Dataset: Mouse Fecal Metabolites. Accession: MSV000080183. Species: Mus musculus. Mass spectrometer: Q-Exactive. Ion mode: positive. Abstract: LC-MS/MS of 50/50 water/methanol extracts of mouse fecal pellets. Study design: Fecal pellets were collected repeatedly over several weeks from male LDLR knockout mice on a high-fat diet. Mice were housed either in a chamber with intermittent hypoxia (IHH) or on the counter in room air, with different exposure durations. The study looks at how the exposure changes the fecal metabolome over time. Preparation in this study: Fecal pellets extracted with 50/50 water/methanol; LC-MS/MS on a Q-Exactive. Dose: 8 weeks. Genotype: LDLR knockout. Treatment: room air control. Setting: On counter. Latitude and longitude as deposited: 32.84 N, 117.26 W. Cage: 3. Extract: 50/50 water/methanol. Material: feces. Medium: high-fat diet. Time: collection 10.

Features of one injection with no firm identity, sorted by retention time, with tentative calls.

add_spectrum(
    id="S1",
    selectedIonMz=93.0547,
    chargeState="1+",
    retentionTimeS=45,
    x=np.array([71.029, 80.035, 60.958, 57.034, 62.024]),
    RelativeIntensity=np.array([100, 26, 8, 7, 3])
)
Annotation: Composition C3H9O3+; not identified further. Much of the strong signal is not assigned to this ion.

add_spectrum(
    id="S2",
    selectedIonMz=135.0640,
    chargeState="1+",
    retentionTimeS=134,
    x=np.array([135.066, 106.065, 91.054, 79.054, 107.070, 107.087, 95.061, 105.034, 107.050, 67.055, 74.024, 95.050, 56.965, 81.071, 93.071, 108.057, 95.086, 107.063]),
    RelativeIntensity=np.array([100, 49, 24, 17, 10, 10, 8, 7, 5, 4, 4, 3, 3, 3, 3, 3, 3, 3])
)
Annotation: Fragments with one fitting formula: 74.024 C2H4NO2+. No confident formula. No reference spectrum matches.

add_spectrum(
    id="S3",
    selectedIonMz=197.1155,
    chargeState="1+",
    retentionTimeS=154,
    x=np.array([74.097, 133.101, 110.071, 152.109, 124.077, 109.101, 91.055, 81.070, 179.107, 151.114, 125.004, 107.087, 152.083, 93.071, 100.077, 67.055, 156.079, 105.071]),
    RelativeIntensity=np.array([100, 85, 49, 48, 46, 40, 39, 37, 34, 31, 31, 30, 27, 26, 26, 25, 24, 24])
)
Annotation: Fragments with one fitting formula: 133.101 C10H13+, 109.101 C8H13+, 81.070 C6H9+, 74.097 C4H12N+. No confident formula. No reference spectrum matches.

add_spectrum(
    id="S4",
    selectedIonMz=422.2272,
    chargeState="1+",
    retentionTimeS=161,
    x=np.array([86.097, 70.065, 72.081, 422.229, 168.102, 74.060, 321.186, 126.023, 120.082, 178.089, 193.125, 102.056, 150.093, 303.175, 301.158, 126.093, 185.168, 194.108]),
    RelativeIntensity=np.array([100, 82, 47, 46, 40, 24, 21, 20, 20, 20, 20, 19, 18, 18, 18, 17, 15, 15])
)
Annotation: Fragments with one fitting formula: 102.056 C4H8NO2+, 86.097 C5H12N+, 74.060 C3H8NO+, 72.081 C4H10N+, 70.065 C4H8N+. Often a marker: 86.097 (leucine or isoleucine immonium), 70.065 (proline immonium); isomers are possible. No confident formula. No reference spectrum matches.

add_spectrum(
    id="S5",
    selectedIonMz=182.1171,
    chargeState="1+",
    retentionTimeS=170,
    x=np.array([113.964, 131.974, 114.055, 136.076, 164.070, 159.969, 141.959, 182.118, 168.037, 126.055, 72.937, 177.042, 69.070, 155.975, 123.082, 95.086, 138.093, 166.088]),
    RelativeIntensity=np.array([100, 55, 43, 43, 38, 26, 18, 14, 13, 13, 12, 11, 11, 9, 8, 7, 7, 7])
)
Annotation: Ion formula probably C10H16NO2+. This scan alone may not settle the call. Much of the strong signal is not assigned to this ion.

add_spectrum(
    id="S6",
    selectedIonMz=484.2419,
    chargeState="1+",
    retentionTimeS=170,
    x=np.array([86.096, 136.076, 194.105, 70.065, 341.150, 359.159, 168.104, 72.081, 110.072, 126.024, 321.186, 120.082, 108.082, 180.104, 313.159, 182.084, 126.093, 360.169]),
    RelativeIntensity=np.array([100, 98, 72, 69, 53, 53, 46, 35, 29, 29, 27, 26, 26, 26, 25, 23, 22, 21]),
    label=["C5H12N+", "C8H10NO+", "C10H14N2O2+•", "C4H8N+", "", "", "", "C4H10N+", "", "", "C22H25O2+", "", "", "", "C23H21O+", "C12H10N2+•", "", ""]
)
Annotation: Ion formula probably C24H35N3NaO6+. This ion alone may not settle the call. Confidence 0.58.
